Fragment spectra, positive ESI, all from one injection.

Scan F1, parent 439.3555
m/z 81.0709 (47) C6H9+
m/z 83.0854 (28) C6H11+
m/z 85.0280 (93) C4H5O2+
m/z 93.0700 (16) C7H9+
m/z 95.0858 (38) C7H11+
m/z 109.1031 (23)
m/z 124.0878 (17)
m/z 154.1206 (16)
m/z 168.1390 (54) C10H18NO+
m/z 182.1548 (31) C11H20NO+
m/z 185.1664 (30) C10H21N2O+
m/z 196.1686 (26) C12H22NO+
m/z 208.1440 (13)
m/z 209.1268 (21) C11H17N2O2+
m/z 210.1854 (27) C13H24NO+
m/z 213.1959 (14) C12H25N2O+
m/z 224.1994 (36) C14H26NO+
m/z 238.2182 (30) C15H28NO+
m/z 292.2027 (40)
m/z 376.2614 (100)
m/z 377.2628 (56)
m/z 439.3526 (30) C25H47N2O4+ (precursor)
Assignment: Ion formula probably C25H47N2O4+. Another ion of the same compound would help confirm this. Confidence 0.78. RT = 3.5 min

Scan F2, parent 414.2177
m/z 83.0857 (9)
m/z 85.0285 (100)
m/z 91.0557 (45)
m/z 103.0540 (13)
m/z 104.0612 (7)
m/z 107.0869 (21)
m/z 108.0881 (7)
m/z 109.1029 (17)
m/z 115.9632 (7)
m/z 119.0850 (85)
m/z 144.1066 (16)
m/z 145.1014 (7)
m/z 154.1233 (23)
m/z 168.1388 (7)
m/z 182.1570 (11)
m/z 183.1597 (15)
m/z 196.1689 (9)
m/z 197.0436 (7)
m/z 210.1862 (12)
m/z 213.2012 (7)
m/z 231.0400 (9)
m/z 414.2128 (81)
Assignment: Small ions: 109.1029 C8H13+, 107.0869 C8H11+, 83.0857 C6H11+. RT = 3.4 min

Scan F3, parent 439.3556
m/z 79.0555 (19) C6H7+
m/z 81.0697 (34) C6H9+
m/z 83.0848 (18) C6H11+
m/z 85.0280 (22) C4H5O2+
m/z 93.0707 (20) C7H9+
m/z 95.0857 (18) C7H11+
m/z 125.0731 (14)
m/z 182.1537 (29) C11H20NO+
m/z 196.1684 (38) C12H22NO+
m/z 197.1736 (13)
m/z 208.1445 (12)
m/z 209.1290 (28) C11H17N2O2+
m/z 210.1855 (55) C13H24NO+
m/z 224.2000 (33) C14H26NO+
m/z 238.2146 (15) C15H28NO+
m/z 275.1775 (14)
m/z 292.2028 (19)
m/z 302.1881 (24)
m/z 376.2590 (100)
m/z 377.2607 (32)
m/z 378.2677 (15)
m/z 439.3516 (17) C25H47N2O4+ (precursor)
Assignment: Ion formula probably C25H47N2O4+. Another ion of the same compound would help confirm this. Confidence 0.78. RT = 3.5 min

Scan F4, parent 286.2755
m/z 79.0556 (38) C6H7+
m/z 80.0523 (11)
m/z 81.0704 (44) C6H9+
m/z 82.0661 (47) C5H8N+
m/z 83.0490 (10) C5H7O+
m/z 83.0879 (21)
m/z 86.0597 (12) C4H8NO+
m/z 93.0682 (13)
m/z 95.0870 (36) C7H11+
m/z 96.0800 (17) C6H10N+
m/z 97.0679 (14)
m/z 105.0453 (51)
m/z 107.0878 (17)
m/z 109.1026 (14) C8H13+
m/z 119.0850 (11) C9H11+
m/z 135.0403 (13)
m/z 161.0983 (11)
m/z 238.2541 (27) C16H32N+ (CH4O2 lost)
m/z 239.2491 (10)
m/z 250.2603 (17)
m/z 268.2647 (100) C17H34NO+ (H2O lost)
m/z 269.2668 (59)
Assignment: C17H36NO2+; most likely C17H35NO2 as [M+H]+. No structure assigned. Confidence 0.78. RT = 3.3 min

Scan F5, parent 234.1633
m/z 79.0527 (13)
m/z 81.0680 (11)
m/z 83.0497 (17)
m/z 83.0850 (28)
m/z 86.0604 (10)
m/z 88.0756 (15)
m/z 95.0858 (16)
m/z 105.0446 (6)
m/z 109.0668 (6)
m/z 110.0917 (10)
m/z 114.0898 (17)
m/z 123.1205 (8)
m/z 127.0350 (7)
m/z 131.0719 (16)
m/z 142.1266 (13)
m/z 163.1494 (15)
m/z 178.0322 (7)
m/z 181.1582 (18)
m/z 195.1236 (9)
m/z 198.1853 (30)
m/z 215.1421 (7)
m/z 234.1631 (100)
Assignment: Ion formula probably C12H25ClNO+. This scan alone may not settle the call. RT = 3.5 min

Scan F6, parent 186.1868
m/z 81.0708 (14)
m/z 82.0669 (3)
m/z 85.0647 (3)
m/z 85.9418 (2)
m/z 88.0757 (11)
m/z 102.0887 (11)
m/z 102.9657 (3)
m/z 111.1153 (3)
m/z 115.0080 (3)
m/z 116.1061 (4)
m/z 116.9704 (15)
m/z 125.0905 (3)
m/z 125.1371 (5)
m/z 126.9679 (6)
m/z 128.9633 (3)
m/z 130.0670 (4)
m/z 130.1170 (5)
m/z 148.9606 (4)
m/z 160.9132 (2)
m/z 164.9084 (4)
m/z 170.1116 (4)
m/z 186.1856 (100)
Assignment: Ion formula probably C11H24NO+. This scan alone may not settle the call. RT = 3.5 min

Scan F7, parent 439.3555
m/z 79.0546 (12) C6H7+
m/z 81.0699 (34) C6H9+
m/z 83.0850 (26) C6H11+
m/z 93.0698 (17) C7H9+
m/z 95.0855 (31) C7H11+
m/z 109.0985 (16)
m/z 125.0694 (11)
m/z 135.1161 (10) C10H15+
m/z 168.1405 (15)
m/z 182.1554 (25) C11H20NO+
m/z 196.1698 (100) C12H22NO+
m/z 209.1272 (21) C11H17N2O2+
m/z 210.1862 (95) C13H24NO+
m/z 213.1968 (21) C12H25N2O+
m/z 224.2018 (34) C14H26NO+
m/z 227.2126 (17) C13H27N2O+
m/z 292.2030 (30)
m/z 302.1902 (22)
m/z 376.2596 (91)
m/z 377.2639 (54)
m/z 422.3287 (11) C25H44NO4+ (NH3 lost)
m/z 439.3598 (11)
Assignment: Ion formula probably C25H47N2O4+. Another ion of the same compound would help confirm this. Confidence 0.78. RT = 3.5 min

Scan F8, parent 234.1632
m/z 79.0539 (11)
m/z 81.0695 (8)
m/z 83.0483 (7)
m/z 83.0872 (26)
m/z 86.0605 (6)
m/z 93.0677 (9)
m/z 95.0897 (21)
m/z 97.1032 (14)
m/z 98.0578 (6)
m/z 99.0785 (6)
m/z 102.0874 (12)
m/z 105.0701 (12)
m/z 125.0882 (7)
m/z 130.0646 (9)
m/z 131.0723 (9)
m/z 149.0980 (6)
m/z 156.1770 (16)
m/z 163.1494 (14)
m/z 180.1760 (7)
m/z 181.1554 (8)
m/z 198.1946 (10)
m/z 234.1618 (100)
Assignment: Ion formula probably C12H25ClNO+. This scan alone may not settle the call. RT = 3.6 min

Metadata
Source: Mus musculus
Mass spectrometer: maXis
Preparation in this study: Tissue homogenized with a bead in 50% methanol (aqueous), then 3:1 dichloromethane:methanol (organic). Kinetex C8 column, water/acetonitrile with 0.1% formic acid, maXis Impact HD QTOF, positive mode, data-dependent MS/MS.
Material: footpad tissue
Project: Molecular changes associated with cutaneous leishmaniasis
Tags: Leishmania major, cutaneous leishmaniasis, footpads, cell culture, parasite
Repository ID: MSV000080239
